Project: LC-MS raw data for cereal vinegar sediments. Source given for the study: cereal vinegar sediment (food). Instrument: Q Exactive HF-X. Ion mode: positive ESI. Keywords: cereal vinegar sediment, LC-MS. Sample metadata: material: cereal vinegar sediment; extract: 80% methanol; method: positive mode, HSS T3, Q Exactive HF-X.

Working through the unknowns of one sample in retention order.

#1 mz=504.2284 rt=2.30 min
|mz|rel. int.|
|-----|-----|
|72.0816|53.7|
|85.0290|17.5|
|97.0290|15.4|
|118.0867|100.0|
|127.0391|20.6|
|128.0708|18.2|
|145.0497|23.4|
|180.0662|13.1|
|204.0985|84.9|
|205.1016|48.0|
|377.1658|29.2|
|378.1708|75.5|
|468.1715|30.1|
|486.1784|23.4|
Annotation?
Fragments with one fitting formula: 128.0708 C6H10NO2+, 127.0391 C6H7O3+, 118.0867 C5H12NO2+, 97.0290 C5H5O2+, 85.0290 C4H5O2+, 72.0816 C4H10N+. No formula scored well. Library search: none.

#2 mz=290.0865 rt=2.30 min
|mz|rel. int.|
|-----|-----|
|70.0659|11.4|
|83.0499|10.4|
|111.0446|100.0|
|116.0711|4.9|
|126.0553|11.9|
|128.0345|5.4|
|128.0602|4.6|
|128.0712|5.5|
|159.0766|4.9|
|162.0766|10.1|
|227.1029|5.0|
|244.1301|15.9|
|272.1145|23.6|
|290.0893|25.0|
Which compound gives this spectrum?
Ranked ion formulas (unconfirmed): C11H16NO8+ 0.51. Under C11H16NO8+: peaks explained: 162.0766 C6H12NO4+, 128.0712 C6H10NO2+, 128.0345 C5H6NO3+, 126.0553 C6H8NO2+, 116.0711 C5H10NO2+, 111.0446 C6H7O2+, 83.0499 C5H7O+, 70.0659 C4H8N+. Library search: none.

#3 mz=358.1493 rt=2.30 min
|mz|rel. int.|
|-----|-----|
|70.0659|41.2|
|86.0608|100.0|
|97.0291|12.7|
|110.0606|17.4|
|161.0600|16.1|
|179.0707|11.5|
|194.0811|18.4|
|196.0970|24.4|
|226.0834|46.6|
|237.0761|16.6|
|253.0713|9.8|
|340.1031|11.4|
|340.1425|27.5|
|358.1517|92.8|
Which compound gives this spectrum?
Losses from the precursor: C6H10O5 to 196.0970. Fragments with one fitting formula: 110.0606 C6H8NO+, 97.0291 C5H5O2+, 86.0608 C4H8NO+, 70.0659 C4H8N+. No formula scored well. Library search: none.

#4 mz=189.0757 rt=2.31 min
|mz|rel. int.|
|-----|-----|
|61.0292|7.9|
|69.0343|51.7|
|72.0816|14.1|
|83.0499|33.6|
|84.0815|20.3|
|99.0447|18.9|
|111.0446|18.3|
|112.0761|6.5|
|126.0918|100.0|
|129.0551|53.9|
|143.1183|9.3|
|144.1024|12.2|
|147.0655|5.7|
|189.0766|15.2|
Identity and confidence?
Losses from the precursor: C2H4O2 to 129.0551. Fragments with one fitting formula: 129.0551 C6H9O3+, 126.0918 C7H12NO+, 112.0761 C6H10NO+, 111.0446 C6H7O2+, 99.0447 C5H7O2+, 84.0815 C5H10N+, 83.0499 C5H7O+, 69.0343 C4H5O+, 61.0292 C2H5O2+. No formula scored well. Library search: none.

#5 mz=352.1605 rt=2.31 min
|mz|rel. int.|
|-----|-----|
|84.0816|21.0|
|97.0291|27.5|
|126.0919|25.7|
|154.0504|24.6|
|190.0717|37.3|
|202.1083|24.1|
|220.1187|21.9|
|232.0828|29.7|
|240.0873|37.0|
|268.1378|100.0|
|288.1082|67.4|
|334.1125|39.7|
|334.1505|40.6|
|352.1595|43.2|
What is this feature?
Losses from the precursor: H2O to 334.1505, C5H8O4 to 220.1187. Fragments with one fitting formula: 126.0919 C7H12NO+, 97.0291 C5H5O2+, 84.0816 C5H10N+. No formula scored well. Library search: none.

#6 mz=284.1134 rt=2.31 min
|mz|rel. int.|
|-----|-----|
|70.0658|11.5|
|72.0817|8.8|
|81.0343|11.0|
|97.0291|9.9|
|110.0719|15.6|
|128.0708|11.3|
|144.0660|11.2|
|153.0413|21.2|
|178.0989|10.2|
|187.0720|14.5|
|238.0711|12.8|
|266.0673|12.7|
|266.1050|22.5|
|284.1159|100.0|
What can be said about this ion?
Losses from the precursor: H2O to 266.1050, C8H13NO5 to 81.0343. Fragments with one fitting formula: 144.0660 C6H10NO3+, 128.0708 C6H10NO2+, 110.0719 C5H8N3+, 97.0291 C5H5O2+, 81.0343 C5H5O+, 70.0658 C4H8N+. No formula scored well. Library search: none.

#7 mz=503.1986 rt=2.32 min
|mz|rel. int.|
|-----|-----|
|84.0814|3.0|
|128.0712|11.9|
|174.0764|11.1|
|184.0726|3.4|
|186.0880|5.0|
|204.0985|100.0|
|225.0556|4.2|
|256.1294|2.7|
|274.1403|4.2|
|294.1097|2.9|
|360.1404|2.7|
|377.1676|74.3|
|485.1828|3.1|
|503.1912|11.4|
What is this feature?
Fragments with one fitting formula: 128.0712 C6H10NO2+. Ranked ion formulas (unconfirmed): C20H31N4O11+ 0.17. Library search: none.

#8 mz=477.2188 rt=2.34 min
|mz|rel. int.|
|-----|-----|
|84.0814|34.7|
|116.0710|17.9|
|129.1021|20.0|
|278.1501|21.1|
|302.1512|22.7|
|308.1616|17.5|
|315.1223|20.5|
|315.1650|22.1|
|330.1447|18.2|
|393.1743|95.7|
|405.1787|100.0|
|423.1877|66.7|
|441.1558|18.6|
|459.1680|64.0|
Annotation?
Fragments with one fitting formula: 116.0710 C5H10NO2+, 84.0814 C5H10N+. No formula scored well. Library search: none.

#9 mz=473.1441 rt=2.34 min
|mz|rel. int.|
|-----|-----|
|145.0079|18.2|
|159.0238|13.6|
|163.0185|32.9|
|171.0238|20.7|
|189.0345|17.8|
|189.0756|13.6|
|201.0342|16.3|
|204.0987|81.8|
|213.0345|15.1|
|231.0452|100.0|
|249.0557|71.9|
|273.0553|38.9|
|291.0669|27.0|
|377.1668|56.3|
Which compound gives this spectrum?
No formula scored well. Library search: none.

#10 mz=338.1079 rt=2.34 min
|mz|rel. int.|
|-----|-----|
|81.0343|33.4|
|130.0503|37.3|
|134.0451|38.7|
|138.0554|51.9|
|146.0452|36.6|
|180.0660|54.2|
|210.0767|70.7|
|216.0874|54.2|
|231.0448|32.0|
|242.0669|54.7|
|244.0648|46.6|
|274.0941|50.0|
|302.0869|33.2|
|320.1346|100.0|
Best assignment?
Ion C12H20NO10+, likely [M+H]+ of C12H19NO10; structure open.
Peak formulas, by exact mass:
81.0343 = C5H5O+
130.0503 = C5H8NO3+
134.0451 = C4H8NO4+
138.0554 = C7H8NO2+
146.0452 = C5H8NO4+ (C7H12O6 lost)
180.0660 = C9H10NO3+ (C3H10O7 lost)
210.0767 = C10H12NO4+ (C2H8O6 lost)
216.0874 = C9H14NO5+ (C3H6O5 lost)
242.0669 = C10H12NO6+ (C2H8O4 lost)
274.0941 = C11H16NO7+ (CH2O2 + H2O lost)

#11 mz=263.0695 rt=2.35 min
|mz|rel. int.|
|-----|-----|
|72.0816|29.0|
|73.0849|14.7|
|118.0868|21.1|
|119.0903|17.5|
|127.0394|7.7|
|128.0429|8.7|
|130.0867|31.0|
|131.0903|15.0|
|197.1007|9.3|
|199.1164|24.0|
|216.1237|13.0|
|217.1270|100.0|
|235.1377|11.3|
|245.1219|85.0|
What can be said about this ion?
Fragments with one fitting formula: 130.0867 C6H12NO2+, 127.0394 C6H7O3+, 118.0868 C5H12NO2+, 72.0816 C4H10N+. No formula scored well. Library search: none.

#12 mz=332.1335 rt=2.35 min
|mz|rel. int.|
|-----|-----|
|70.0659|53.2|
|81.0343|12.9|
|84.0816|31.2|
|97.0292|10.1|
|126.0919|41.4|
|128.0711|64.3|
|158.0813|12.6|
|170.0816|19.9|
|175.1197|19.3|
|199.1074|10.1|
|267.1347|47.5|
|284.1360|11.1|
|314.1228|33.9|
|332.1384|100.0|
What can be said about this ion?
Losses from the precursor: C6H10O5 to 170.0816. Fragments with one fitting formula: 170.0816 C8H12NO3+, 128.0711 C6H10NO2+, 126.0919 C7H12NO+, 97.0292 C5H5O2+, 84.0816 C5H10N+, 81.0343 C5H5O+, 70.0659 C4H8N+. No formula scored well. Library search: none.

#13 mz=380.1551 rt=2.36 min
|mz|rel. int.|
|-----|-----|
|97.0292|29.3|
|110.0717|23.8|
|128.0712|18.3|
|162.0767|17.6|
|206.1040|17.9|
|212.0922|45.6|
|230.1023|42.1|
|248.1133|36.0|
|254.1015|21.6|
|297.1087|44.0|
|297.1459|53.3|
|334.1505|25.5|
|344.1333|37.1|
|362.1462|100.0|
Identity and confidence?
Losses from the precursor: H2O to 362.1462, CH2O2 to 334.1505, C5H8O4 to 248.1133. Fragments with one fitting formula: 162.0767 C6H12NO4+, 128.0712 C6H10NO2+, 110.0717 C5H8N3+, 97.0292 C5H5O2+. No formula scored well. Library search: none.

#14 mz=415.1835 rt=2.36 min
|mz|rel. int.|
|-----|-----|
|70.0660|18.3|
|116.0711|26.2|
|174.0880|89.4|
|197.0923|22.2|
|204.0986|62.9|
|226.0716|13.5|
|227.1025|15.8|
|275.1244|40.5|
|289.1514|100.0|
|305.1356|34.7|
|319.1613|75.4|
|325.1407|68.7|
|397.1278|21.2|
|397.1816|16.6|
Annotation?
Fragments with one fitting formula: 174.0880 C6H12N3O3+, 116.0711 C5H10NO2+, 70.0660 C4H8N+. No formula scored well. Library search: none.

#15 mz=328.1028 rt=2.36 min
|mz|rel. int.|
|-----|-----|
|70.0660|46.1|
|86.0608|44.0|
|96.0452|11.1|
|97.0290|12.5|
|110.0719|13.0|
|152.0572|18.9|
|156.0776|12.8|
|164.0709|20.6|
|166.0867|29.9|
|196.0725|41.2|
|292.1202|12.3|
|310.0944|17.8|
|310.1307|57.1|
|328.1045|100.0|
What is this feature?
Tentative composition C14H18NO8+.
Peak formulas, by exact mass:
70.0660 = C4H8N+
86.0608 = C4H8NO+
96.0452 = C5H6NO+
97.0290 = C5H5O2+
164.0709 = C9H10NO2+ (C5H8O6 lost)
166.0867 = C9H12NO2+ (C5H6O6 lost)
310.0944 = C14H16NO7+ (H2O lost)
328.1045 = C14H18NO8+ precursor

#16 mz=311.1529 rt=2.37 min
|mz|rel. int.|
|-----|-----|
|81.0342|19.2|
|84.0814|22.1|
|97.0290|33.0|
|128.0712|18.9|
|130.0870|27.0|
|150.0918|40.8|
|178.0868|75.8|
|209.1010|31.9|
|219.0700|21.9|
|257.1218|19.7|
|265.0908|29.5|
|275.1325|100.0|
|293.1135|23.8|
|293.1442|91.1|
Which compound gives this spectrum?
Losses from the precursor: H2O to 293.1442, 2 H2O to 275.1325, 3 H2O to 257.1218. Fragments with one fitting formula: 150.0918 C9H12NO+, 130.0870 C6H12NO2+, 128.0712 C6H10NO2+, 97.0290 C5H5O2+, 84.0814 C5H10N+, 81.0342 C5H5O+. No formula scored well. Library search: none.

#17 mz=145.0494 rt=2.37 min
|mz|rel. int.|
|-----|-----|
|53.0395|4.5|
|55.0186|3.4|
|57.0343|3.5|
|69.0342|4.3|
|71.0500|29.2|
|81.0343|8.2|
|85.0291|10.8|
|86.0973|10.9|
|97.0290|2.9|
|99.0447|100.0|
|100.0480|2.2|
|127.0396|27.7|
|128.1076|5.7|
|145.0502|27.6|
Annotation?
Losses from the precursor: H2O to 127.0396, CH2O2 to 99.0447, C2H4O2 to 85.0291, C2H2O3 to 71.0500. Fragments with one fitting formula: 127.0396 C6H7O3+, 99.0447 C5H7O2+, 85.0291 C4H5O2+, 81.0343 C5H5O+, 71.0500 C4H7O+. No formula scored well. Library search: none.

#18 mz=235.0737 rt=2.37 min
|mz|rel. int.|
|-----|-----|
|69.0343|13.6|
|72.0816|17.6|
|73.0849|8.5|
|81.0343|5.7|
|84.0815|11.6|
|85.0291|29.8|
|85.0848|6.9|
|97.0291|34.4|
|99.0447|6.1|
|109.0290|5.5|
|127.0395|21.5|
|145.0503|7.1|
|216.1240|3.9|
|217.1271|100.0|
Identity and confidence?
Fragments with one fitting formula: 145.0503 C6H9O4+, 127.0395 C6H7O3+, 109.0290 C6H5O2+, 99.0447 C5H7O2+, 97.0291 C5H5O2+, 85.0291 C4H5O2+, 84.0815 C5H10N+, 81.0343 C5H5O+, 72.0816 C4H10N+, 69.0343 C4H5O+. No formula scored well. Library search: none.

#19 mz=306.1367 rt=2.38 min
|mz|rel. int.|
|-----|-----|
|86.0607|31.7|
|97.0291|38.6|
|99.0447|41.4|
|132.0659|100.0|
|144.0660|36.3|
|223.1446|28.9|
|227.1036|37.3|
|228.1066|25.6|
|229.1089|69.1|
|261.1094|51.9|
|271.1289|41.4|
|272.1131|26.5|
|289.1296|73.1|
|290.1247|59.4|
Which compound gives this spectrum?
Fragments with one fitting formula: 144.0660 C6H10NO3+, 132.0659 C5H10NO3+, 99.0447 C5H7O2+, 97.0291 C5H5O2+, 86.0607 C4H8NO+. No formula scored well. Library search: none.

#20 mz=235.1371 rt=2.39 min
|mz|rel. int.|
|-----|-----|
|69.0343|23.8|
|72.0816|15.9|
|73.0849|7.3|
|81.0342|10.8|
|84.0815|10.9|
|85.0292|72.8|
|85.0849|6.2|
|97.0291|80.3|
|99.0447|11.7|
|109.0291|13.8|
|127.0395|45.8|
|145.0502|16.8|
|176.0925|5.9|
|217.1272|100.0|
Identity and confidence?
Tentative composition C10H20NO5+. The selected precursor is its M+1 isotope peak.

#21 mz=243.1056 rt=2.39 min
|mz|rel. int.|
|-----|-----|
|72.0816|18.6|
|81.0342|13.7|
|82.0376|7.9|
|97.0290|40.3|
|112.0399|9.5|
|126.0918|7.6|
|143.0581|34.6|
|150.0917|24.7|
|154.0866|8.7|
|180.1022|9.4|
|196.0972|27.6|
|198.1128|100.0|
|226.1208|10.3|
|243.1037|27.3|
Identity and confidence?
Tentative composition C11H16NO5+. The selected precursor is its M+1 isotope peak.

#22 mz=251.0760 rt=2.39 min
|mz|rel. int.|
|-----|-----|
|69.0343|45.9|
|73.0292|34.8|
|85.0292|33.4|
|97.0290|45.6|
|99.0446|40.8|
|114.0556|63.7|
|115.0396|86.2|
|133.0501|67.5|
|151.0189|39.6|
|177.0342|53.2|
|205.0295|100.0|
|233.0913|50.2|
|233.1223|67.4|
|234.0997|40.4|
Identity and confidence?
Fragments with one fitting formula: 133.0501 C5H9O4+, 115.0396 C5H7O3+, 114.0556 C5H8NO2+, 99.0446 C5H7O2+, 97.0290 C5H5O2+, 85.0292 C4H5O2+, 73.0292 C3H5O2+, 69.0343 C4H5O+. No formula scored well. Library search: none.

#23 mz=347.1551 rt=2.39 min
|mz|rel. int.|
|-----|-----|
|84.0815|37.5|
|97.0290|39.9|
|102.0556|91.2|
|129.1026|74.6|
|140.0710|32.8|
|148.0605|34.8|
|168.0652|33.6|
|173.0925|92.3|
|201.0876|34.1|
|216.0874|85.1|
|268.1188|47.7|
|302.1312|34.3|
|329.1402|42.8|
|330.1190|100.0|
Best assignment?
Fragments with one fitting formula: 173.0925 C7H13N2O3+, 140.0710 C7H10NO2+, 129.1026 C6H13N2O+, 102.0556 C4H8NO2+, 97.0290 C5H5O2+, 84.0815 C5H10N+. No formula scored well. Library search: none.

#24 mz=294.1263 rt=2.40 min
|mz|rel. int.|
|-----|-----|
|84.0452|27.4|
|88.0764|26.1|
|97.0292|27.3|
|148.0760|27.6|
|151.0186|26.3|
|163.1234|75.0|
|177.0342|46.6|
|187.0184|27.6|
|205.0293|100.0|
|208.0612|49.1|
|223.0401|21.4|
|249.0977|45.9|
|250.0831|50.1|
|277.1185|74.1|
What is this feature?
Fragments with one fitting formula: 163.1234 C10H15N2+, 148.0760 C9H10NO+, 97.0292 C5H5O2+, 88.0764 C4H10NO+, 84.0452 C4H6NO+. No formula scored well. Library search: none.

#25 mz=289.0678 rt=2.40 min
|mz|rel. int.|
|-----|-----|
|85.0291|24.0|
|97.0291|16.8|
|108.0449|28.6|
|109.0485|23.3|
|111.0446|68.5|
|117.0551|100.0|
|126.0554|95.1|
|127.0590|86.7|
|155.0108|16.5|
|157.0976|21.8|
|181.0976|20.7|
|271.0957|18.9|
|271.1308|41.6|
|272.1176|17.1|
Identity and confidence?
Fragments with one fitting formula: 126.0554 C6H8NO2+, 117.0551 C5H9O3+, 111.0446 C6H7O2+, 97.0291 C5H5O2+, 85.0291 C4H5O2+. No formula scored well. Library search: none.

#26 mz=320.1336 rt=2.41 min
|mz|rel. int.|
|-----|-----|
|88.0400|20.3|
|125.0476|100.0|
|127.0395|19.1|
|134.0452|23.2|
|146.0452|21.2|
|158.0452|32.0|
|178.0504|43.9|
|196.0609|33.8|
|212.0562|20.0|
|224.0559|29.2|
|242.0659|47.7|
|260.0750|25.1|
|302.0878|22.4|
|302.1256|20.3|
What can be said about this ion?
Tentative composition C13H22NO8+.
Peak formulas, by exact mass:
88.0400 = C3H6NO2+
125.0476 = C6H7NO2+•
127.0395 = C6H7O3+ (C7H15NO5 lost)
134.0452 = C4H8NO4+ (C9H14O4 lost)
146.0452 = C5H8NO4+ (C8H14O4 lost)
158.0452 = C6H8NO4+ (C7H14O4 lost)
224.0559 = C10H10NO5+ (C3H12O3 lost)
302.1256 = C13H20NO7+ (H2O lost)

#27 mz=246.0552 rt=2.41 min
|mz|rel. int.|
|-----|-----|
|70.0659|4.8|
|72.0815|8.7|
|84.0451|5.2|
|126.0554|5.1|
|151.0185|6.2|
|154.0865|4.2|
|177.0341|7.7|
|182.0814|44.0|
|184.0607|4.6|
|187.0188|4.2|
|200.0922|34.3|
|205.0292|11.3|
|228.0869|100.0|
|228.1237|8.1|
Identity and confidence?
Fragments with one fitting formula: 126.0554 C6H8NO2+, 84.0451 C4H6NO+, 72.0815 C4H10N+. No formula scored well. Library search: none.

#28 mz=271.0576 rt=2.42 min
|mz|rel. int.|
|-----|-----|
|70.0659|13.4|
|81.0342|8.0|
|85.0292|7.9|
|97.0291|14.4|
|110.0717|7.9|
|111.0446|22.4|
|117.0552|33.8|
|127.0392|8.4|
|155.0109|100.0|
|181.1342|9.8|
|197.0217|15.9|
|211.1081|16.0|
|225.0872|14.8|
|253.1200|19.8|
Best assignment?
Fragments with one fitting formula: 127.0392 C6H7O3+, 117.0552 C5H9O3+, 111.0446 C6H7O2+, 110.0717 C5H8N3+, 97.0291 C5H5O2+, 85.0292 C4H5O2+, 81.0342 C5H5O+, 70.0659 C4H8N+. No formula scored well. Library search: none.

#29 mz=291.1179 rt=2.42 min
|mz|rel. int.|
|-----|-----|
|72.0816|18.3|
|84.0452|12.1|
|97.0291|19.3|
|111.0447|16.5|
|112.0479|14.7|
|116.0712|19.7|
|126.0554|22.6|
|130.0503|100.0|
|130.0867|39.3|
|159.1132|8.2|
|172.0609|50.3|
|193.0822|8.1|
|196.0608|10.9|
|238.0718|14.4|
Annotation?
Tentative composition C11H19N2O7+. Another ion of the same compound would help confirm this.
Peak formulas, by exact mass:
72.0816 = C4H10N+
84.0452 = C4H6NO+
97.0291 = C5H5O2+ (C6H14N2O5 lost)
111.0447 = C6H7O2+ (C5H12N2O5 lost)
116.0712 = C5H10NO2+ (C6H9NO5 lost)
126.0554 = C6H8NO2+ (C5H11NO5 lost)
130.0503 = C5H8NO3+ (C6H11NO4 lost)
130.0867 = C6H12NO2+ (C5H7NO5 lost)
159.1132 = C7H15N2O2+ (C4H4O5 lost)
172.0609 = C7H10NO4+ (C4H9NO3 lost)
193.0822 = C6H13N2O5+ (C5H6O2 lost)
196.0608 = C9H10NO4+ (C2H9NO3 lost)
238.0718 = C11H12NO5+ (2 H2O + NH3 lost)
